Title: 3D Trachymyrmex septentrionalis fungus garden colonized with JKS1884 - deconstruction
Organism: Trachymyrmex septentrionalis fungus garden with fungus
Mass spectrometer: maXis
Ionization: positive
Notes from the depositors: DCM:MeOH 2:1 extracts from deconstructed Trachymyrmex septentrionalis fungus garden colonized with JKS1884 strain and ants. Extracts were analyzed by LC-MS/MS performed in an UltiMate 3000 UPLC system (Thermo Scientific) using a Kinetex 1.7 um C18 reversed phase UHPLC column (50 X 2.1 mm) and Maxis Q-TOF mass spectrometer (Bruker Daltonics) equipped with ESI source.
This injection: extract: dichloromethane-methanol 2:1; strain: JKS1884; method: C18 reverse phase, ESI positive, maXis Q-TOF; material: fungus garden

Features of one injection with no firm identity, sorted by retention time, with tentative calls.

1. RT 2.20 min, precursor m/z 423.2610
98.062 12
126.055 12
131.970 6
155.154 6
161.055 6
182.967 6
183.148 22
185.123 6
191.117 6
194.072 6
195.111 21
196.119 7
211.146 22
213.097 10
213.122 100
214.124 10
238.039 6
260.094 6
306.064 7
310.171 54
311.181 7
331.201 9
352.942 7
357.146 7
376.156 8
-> The ion is C21H35N4O5+. A better scan would help confirm this.

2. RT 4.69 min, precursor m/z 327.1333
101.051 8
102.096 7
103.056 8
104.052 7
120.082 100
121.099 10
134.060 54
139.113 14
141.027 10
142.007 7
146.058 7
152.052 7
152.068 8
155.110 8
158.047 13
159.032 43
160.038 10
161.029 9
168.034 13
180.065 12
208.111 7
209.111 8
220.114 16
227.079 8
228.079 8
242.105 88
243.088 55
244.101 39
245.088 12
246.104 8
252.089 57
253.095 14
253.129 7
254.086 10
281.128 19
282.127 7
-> Ion formula probably C18H19N2O4+. Confidence 0.59.
Peak formulas, by exact mass: 134.060 C8H8NO+; 159.032 C9H5NO2+•; 180.065 C9H10NO3+; 220.114 C16H14N+; 242.105 C14H14N2O2+•; 244.101 C17H12N2+•; 252.089 C15H12N2O2+•; 281.128 C17H17N2O2+ loss of CH2O2

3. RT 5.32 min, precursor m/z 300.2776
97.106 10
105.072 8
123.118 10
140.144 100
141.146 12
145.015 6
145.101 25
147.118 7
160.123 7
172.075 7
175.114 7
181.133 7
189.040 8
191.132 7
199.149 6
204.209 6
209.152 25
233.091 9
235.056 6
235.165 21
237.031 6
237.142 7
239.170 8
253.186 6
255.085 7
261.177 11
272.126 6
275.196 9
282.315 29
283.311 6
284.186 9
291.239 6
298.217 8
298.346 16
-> Formula: undetermined. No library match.

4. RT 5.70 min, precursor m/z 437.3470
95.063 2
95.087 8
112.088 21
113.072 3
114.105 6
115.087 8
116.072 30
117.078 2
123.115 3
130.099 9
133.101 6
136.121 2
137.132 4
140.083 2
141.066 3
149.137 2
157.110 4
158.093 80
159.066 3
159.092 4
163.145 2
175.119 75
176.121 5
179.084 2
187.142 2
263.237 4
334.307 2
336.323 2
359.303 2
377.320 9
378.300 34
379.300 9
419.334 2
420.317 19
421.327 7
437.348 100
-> Tentatively the lipid FA 18:2 amide of arginine (C24H44N4O3, [M+H]+). Confidence 0.50.
Peak formulas, by exact mass: 112.088 C5H10N3+; 115.087 C5H11N2O+; 133.101 C10H13+; 137.132 C10H17+; 158.093 C6H12N3O2+; 159.092 C10H11N2+; 175.119 C6H15N4O2+; 263.237 C18H31O+; 378.300 C23H40NO3+ loss of CH5N3; 437.348 C24H45N4O3+ precursor

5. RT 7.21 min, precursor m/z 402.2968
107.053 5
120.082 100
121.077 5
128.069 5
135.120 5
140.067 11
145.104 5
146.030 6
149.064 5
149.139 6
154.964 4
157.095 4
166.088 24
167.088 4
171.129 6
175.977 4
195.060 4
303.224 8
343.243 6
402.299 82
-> Tentatively the lipid FA 18:2 amide of norvaline (C23H41NO3, [M+Na]+). This ion alone may not settle the call. Confidence 0.52.
Peak formulas, by exact mass: 120.082 C8H10N+; 128.069 C4H11NNaO2+; 402.299 C23H41NNaO3+ precursor

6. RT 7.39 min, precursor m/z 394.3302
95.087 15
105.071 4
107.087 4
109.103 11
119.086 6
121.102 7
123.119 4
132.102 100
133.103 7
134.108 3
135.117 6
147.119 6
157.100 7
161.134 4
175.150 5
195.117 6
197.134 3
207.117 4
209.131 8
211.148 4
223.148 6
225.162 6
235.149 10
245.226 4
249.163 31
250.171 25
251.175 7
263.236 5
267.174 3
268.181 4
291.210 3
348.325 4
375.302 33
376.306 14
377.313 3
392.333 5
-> Likely formula C24H43NO3 ([M+H]+, ion C24H44NO3+). Much of the strong signal is not assigned to this ion.

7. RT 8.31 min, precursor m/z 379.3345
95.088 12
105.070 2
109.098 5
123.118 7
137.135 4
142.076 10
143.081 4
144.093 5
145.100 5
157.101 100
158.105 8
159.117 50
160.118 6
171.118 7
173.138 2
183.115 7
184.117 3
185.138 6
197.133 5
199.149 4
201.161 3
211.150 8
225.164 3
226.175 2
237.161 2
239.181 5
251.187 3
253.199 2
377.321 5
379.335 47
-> Ranked ion formulas (unconfirmed): C28H43+ 0.64. If C28H43+: assigned ions: 239.181 C18H23+, 199.149 C15H19+, 197.133 C15H17+, 159.117 C12H15+, 157.101 C12H13+, 123.118 C9H15+. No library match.

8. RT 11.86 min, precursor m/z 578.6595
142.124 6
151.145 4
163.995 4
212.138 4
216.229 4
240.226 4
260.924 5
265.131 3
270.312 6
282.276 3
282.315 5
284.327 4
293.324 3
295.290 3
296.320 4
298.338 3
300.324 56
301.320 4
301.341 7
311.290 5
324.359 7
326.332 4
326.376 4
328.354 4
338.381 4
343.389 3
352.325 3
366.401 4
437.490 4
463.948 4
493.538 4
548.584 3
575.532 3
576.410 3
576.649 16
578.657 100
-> Ion formula probably C40H84N+.

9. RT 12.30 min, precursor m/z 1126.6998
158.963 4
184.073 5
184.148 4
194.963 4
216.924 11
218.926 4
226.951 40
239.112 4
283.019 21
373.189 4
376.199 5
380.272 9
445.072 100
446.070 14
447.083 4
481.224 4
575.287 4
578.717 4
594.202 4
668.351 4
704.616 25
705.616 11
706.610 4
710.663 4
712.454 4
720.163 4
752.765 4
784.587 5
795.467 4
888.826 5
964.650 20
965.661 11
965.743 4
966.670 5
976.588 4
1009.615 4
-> Ion formula probably C54H106NNaO19P+. A better scan would help confirm this.
